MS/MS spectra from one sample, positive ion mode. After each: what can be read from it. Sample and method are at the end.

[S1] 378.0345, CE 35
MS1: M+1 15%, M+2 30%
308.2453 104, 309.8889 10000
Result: Likely inorganic or metal-containing ion. A better scan would help confirm this. It comes off at 1165 s.

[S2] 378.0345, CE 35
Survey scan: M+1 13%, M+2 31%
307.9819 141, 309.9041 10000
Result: Likely inorganic or metal-containing ion. A better scan would help confirm this. It comes off at 1173 s.

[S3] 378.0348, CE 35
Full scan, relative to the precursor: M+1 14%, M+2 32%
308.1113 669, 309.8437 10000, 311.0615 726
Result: Likely inorganic or metal-containing ion. A better scan would help confirm this. It comes off at 1186 s.

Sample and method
Listed for the study as a whole: Jatropha curcas, blank sample
MS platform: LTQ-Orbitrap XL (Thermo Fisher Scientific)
Run details: dev stage: stage 2; organism: Jatropha curcas; isolate: KDRI2022_SE15_JC0002; tissue: fruit
Study: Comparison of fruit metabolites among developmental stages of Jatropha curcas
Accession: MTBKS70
